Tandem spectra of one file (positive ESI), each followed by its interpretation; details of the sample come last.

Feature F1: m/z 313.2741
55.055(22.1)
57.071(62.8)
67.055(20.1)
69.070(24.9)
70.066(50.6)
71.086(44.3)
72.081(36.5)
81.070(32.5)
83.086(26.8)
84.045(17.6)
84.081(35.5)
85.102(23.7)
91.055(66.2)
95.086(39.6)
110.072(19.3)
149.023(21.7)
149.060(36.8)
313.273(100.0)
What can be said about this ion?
By mass alone: 110.072 C5H8N3+, 95.086 C7H11+, 91.055 C7H7+, 85.102 C6H13+, 84.081 C5H10N+, 84.045 C4H6NO+, 83.086 C6H11+, 81.070 C6H9+, 72.081 C4H10N+, 71.086 C5H11+, 70.066 C4H8N+, 69.070 C5H9+, 67.055 C5H7+, 57.071 C4H9+, 55.055 C4H7+. Possible markers: 110.072 (histidine immonium), 91.055 (benzyl or tropylium), 84.081 (lysine or pipecolate immonium). Formula: undetermined. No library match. Eluted at 1.9 min.

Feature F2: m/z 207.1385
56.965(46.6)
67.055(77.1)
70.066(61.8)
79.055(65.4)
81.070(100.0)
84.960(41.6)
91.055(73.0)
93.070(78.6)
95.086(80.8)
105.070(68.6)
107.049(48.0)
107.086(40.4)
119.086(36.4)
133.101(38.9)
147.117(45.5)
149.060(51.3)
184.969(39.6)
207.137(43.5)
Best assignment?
Precursor loses C2H4O2 to 147.117. By mass alone: 147.117 C11H15+, 133.101 C10H13+, 119.086 C9H11+, 107.086 C8H11+, 107.049 C7H7O+, 105.070 C8H9+, 95.086 C7H11+, 93.070 C7H9+, 91.055 C7H7+, 81.070 C6H9+, 79.055 C6H7+, 70.066 C4H8N+, 67.055 C5H7+. Possible markers: 91.055 (benzyl or tropylium), 70.066 (proline immonium). Formula: undetermined. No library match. Eluted at 1.9 min.

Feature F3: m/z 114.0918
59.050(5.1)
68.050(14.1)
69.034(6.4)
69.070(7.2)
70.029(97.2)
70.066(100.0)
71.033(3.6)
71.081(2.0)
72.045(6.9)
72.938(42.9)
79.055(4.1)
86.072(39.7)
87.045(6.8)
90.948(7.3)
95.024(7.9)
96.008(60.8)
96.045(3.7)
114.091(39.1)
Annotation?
Likely formula C6H11NO ([M+H]+, ion C6H12NO+). Eluted at 1.9 min.
Candidates, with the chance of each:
- 0.07 Aminocaproic acid, NCCCCCC(=O)O as [M+H-H2O]+
- 0.04 2,4,5-trimethyl-2,5-dihydro-1,3-oxazole, CC1=NC(C)OC1C as [M+H]+
- 0.03 2-[[(1E)-buta-1,3-dienyl]amino]ethanol, C=CC=CNCCO as [M+H]+
- 0.86 other
Annotated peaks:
- 114.091 = precursor
- 79.055 = C6H7+
- 72.045 = C3H6NO+
- 70.066 = C4H8N+
- 70.029 = C3H4NO+
- 69.070 = C5H9+
- 69.034 = C4H5O+
- 68.050 = C4H6N+
- 59.050 = C3H7O+

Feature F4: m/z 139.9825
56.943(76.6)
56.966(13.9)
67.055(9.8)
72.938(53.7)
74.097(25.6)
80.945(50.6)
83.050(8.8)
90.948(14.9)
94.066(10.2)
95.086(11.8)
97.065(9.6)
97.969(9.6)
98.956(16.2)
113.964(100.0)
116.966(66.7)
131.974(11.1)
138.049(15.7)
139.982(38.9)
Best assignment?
Likely inorganic or metal-containing ion. Eluted at 1.9 min.

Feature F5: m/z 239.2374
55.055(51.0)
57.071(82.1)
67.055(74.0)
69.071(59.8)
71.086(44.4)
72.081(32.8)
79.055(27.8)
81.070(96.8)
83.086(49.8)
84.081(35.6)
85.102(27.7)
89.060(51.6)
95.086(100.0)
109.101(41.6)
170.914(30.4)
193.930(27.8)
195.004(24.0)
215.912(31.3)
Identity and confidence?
By mass alone: 109.101 C8H13+, 95.086 C7H11+, 85.102 C6H13+, 83.086 C6H11+, 81.070 C6H9+, 71.086 C5H11+, 69.071 C5H9+, 67.055 C5H7+, 57.071 C4H9+, 55.055 C4H7+. Formula: undetermined. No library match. Eluted at 1.9 min.

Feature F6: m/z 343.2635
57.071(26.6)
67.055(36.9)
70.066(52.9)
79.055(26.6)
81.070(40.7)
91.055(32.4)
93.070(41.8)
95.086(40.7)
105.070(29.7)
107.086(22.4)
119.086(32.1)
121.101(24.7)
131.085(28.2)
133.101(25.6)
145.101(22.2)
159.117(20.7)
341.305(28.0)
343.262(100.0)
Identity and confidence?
By mass alone: 159.117 C12H15+, 145.101 C11H13+, 133.101 C10H13+, 131.085 C10H11+, 121.101 C9H13+, 119.086 C9H11+, 107.086 C8H11+, 105.070 C8H9+, 95.086 C7H11+, 93.070 C7H9+, 91.055 C7H7+, 81.070 C6H9+, 79.055 C6H7+, 70.066 C4H8N+, 67.055 C5H7+, 57.071 C4H9+. Possible markers: 91.055 (benzyl or tropylium), 70.066 (proline immonium). Formula: undetermined. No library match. Eluted at 1.9 min.

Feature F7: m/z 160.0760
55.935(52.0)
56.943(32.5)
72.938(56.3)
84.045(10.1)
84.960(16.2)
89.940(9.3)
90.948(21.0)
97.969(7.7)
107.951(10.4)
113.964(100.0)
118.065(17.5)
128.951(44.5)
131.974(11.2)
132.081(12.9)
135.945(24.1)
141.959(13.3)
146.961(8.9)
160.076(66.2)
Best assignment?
The ion is C10H10NO+. Another ion of the same compound would help confirm this. Much of the strong signal is not assigned to this ion. Eluted at 1.9 min.

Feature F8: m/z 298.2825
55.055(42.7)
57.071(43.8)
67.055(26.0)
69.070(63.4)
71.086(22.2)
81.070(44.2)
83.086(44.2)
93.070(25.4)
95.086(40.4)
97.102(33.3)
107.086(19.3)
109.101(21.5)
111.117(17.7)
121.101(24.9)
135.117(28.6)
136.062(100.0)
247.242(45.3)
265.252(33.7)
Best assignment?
By mass alone: 97.102 C7H13+, 95.086 C7H11+, 93.070 C7H9+, 83.086 C6H11+, 81.070 C6H9+, 71.086 C5H11+, 69.070 C5H9+, 67.055 C5H7+, 57.071 C4H9+, 55.055 C4H7+. Formula: undetermined. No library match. Eluted at 1.9 min.

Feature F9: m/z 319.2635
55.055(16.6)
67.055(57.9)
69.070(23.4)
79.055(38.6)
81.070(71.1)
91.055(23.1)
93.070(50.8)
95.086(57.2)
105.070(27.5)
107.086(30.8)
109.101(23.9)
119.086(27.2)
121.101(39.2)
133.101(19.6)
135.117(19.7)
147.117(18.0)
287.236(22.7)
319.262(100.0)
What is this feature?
By mass alone: 147.117 C11H15+, 135.117 C10H15+, 133.101 C10H13+, 121.101 C9H13+, 119.086 C9H11+, 109.101 C8H13+, 107.086 C8H11+, 105.070 C8H9+, 95.086 C7H11+, 93.070 C7H9+, 91.055 C7H7+, 81.070 C6H9+, 79.055 C6H7+, 69.070 C5H9+, 67.055 C5H7+, 55.055 C4H7+. Possible markers: 91.055 (benzyl or tropylium). Formula: undetermined. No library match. Eluted at 1.9 min.

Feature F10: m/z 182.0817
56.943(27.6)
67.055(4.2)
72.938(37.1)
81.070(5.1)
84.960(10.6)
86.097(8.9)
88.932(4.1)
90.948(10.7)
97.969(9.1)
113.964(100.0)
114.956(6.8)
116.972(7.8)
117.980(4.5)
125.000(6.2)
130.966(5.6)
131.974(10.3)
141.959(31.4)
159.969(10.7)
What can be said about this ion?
Ion formula probably C9H12NO3+. Much of the strong signal is not assigned to this ion. Eluted at 1.9 min.

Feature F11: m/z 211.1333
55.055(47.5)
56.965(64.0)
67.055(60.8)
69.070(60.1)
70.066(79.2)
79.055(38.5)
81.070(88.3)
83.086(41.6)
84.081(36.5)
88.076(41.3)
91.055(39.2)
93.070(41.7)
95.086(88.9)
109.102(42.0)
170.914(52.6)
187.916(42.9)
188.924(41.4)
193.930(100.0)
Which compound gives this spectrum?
By mass alone: 109.102 C8H13+, 95.086 C7H11+, 93.070 C7H9+, 91.055 C7H7+, 88.076 C4H10NO+, 83.086 C6H11+, 81.070 C6H9+, 79.055 C6H7+, 69.070 C5H9+, 67.055 C5H7+, 55.055 C4H7+. Possible markers: 91.055 (benzyl or tropylium). Formula: undetermined. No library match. Eluted at 1.9 min.

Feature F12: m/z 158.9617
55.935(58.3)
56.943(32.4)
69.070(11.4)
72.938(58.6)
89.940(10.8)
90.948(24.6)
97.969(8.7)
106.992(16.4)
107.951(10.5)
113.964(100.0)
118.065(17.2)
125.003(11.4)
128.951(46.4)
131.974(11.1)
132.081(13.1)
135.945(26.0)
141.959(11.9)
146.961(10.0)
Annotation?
Likely inorganic or metal-containing ion. Eluted at 1.9 min.

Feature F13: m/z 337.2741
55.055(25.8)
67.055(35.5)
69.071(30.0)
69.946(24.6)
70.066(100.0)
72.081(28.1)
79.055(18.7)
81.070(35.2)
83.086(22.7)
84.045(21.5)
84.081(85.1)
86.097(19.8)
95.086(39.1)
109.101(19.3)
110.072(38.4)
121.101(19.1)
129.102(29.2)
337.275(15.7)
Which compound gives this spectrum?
By mass alone: 121.101 C9H13+, 110.072 C5H8N3+, 109.101 C8H13+, 95.086 C7H11+, 86.097 C5H12N+, 84.081 C5H10N+, 84.045 C4H6NO+, 83.086 C6H11+, 81.070 C6H9+, 79.055 C6H7+, 72.081 C4H10N+, 70.066 C4H8N+, 69.071 C5H9+, 67.055 C5H7+, 55.055 C4H7+. Possible markers: 110.072 (histidine immonium), 86.097 (leucine or isoleucine immonium), 84.081 (lysine or pipecolate immonium). Formula: undetermined. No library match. Eluted at 1.9 min.

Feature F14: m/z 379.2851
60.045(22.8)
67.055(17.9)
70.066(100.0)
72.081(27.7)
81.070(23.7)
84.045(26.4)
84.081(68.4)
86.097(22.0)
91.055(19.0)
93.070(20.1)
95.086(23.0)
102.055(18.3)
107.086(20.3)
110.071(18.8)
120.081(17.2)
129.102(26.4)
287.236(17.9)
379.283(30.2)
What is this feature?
By mass alone: 120.081 C8H10N+, 110.071 C5H8N3+, 107.086 C8H11+, 102.055 C4H8NO2+, 95.086 C7H11+, 93.070 C7H9+, 91.055 C7H7+, 86.097 C5H12N+, 84.081 C5H10N+, 84.045 C4H6NO+, 81.070 C6H9+, 72.081 C4H10N+, 70.066 C4H8N+, 67.055 C5H7+, 60.045 C2H6NO+. Possible markers: 120.081 (phenylalanine immonium), 110.071 (histidine immonium), 91.055 (benzyl or tropylium). Formula: undetermined. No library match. Eluted at 1.9 min.

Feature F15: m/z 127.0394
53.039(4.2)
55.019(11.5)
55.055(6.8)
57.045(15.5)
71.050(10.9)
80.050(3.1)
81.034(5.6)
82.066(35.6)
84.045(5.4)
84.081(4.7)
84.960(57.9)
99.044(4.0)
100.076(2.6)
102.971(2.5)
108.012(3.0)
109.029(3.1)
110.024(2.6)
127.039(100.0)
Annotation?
Ion formula probably C6H7O3+. A better scan would help confirm this. Eluted at 1.9 min.

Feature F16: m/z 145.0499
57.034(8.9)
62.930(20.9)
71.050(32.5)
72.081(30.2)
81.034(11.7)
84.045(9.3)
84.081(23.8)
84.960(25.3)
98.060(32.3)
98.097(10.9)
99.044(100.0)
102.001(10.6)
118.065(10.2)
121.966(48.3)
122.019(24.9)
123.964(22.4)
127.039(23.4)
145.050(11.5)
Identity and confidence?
Precursor loses H2O to 127.039, CH2O2 to 99.044, CH2O2 + H2O to 81.034, C2H2O3 to 71.050. By mass alone: 99.044 C5H7O2+, 84.045 C4H6NO+, 81.034 C5H5O+, 71.050 C4H7O+, 57.034 C3H5O+. Formula: undetermined. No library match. Eluted at 1.9 min.

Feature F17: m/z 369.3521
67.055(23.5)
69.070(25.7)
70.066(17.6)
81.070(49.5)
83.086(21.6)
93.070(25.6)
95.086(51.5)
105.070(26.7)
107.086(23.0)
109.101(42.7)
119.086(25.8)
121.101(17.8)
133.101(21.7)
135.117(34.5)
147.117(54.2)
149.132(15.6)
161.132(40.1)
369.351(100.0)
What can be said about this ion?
By mass alone: 161.132 C12H17+, 149.132 C11H17+, 147.117 C11H15+, 135.117 C10H15+, 133.101 C10H13+, 121.101 C9H13+, 119.086 C9H11+, 109.101 C8H13+, 107.086 C8H11+, 105.070 C8H9+, 95.086 C7H11+, 93.070 C7H9+, 83.086 C6H11+, 81.070 C6H9+, 70.066 C4H8N+, 69.070 C5H9+, 67.055 C5H7+. Possible markers: 70.066 (proline immonium). Formula: undetermined. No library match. Eluted at 2.0 min.

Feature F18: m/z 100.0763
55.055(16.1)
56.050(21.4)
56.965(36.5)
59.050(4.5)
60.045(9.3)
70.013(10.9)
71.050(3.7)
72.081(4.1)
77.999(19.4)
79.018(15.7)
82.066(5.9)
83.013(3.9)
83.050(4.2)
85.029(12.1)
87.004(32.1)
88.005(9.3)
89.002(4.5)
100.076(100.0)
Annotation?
Likely formula C5H9NO ([M+H]+, ion C5H10NO+). Eluted at 2.0 min.

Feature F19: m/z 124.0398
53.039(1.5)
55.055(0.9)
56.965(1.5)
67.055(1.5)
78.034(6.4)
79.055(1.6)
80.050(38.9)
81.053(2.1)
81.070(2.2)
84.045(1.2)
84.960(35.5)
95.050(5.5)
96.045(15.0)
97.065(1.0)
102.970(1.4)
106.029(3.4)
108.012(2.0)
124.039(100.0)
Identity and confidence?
[M+H]+ of C6H5NO2; probably nicotinic acid, O=C(O)c1cccnc1 or a near isomer. Class: Pyridines and derivatives. Eluted at 2.0 min.
Candidates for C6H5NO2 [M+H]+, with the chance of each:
- 0.46 nicotinic acid, O=C(O)c1cccnc1
- 0.54 other
Annotated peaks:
- 124.039 = precursor
- 106.029 = C6H4NO+
- 96.045 = C5H6NO+
- 80.050 = C5H6N+
- 78.034 = C5H4N+

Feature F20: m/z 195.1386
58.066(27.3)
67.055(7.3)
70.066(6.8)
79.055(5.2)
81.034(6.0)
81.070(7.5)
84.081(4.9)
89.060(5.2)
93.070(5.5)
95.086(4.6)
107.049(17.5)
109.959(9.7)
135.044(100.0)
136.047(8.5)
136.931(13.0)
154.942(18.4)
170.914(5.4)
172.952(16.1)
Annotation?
Ion formula probably C12H19O2+. This spectrum alone may not be enough to confirm it. Much of the strong signal is not assigned to this ion. Eluted at 2.0 min.

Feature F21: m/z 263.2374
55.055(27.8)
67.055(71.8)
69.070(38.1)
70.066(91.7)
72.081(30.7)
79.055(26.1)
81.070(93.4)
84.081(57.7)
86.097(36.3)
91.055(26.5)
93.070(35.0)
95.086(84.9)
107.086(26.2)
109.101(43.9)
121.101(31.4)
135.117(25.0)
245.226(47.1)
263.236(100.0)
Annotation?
By mass alone: 135.117 C10H15+, 121.101 C9H13+, 109.101 C8H13+, 107.086 C8H11+, 95.086 C7H11+, 93.070 C7H9+, 91.055 C7H7+, 81.070 C6H9+, 79.055 C6H7+, 69.070 C5H9+, 67.055 C5H7+, 55.055 C4H7+. Possible markers: 91.055 (benzyl or tropylium). Formula: undetermined. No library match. Eluted at 2.0 min.

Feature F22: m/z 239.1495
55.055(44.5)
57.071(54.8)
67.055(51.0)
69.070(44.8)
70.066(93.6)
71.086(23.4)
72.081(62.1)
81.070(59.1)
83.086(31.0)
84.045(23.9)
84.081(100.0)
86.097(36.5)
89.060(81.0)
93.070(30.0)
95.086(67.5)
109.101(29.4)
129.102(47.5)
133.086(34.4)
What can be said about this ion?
By mass alone: 89.060 C4H9O2+, 86.097 C5H12N+, 84.081 C5H10N+, 84.045 C4H6NO+, 72.081 C4H10N+, 71.086 C5H11+, 70.066 C4H8N+, 57.071 C4H9+. Possible markers: 89.060 (polyethylene glycol unit), 86.097 (leucine or isoleucine immonium), 84.081 (lysine or pipecolate immonium). Formula: undetermined. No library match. Eluted at 2.0 min.

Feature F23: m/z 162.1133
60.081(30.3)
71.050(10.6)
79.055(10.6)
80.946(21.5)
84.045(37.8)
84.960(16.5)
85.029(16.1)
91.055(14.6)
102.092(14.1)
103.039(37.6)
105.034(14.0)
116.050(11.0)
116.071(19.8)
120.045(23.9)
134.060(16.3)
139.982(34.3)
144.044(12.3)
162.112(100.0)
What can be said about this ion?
The ion is C7H16NO3+. Eluted at 2.1 min.

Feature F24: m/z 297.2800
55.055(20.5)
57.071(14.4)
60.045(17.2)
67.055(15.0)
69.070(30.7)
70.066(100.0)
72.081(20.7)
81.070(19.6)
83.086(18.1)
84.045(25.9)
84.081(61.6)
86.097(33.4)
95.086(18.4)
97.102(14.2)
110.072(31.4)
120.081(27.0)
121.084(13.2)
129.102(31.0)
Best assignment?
By mass alone: 97.102 C7H13+, 95.086 C7H11+, 86.097 C5H12N+, 84.081 C5H10N+, 84.045 C4H6NO+, 83.086 C6H11+, 81.070 C6H9+, 72.081 C4H10N+, 70.066 C4H8N+, 69.070 C5H9+, 67.055 C5H7+, 60.045 C2H6NO+, 57.071 C4H9+, 55.055 C4H7+. Possible markers: 86.097 (leucine or isoleucine immonium), 84.081 (lysine or pipecolate immonium), 84.045 (glutamate or glutamine fragment). Formula: undetermined. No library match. Eluted at 2.1 min.

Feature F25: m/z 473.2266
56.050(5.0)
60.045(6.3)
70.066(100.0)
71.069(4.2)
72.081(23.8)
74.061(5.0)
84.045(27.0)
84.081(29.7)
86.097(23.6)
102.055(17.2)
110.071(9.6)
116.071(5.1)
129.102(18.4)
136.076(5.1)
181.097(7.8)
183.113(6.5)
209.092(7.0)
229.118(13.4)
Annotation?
By mass alone: 116.071 C5H10NO2+, 110.071 C5H8N3+, 102.055 C4H8NO2+, 86.097 C5H12N+, 84.081 C5H10N+, 84.045 C4H6NO+, 72.081 C4H10N+, 70.066 C4H8N+, 60.045 C2H6NO+, 56.050 C3H6N+. Possible markers: 86.097 (leucine or isoleucine immonium), 84.081 (lysine or pipecolate immonium), 84.045 (glutamate or glutamine fragment). Formula: undetermined. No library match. Eluted at 2.1 min.

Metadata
Source: Mus musculus
MS platform: Q Exactive Plus
Preparation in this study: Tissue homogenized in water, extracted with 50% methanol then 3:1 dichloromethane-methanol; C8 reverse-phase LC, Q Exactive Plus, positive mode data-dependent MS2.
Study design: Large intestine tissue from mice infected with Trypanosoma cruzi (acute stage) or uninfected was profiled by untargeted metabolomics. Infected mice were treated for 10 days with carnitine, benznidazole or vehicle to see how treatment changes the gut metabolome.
Intestine segment position: C
Material: large intestine tissue
Treatment: none (uninfected)
Health: uninfected
Time: 10 days of treatment
Title: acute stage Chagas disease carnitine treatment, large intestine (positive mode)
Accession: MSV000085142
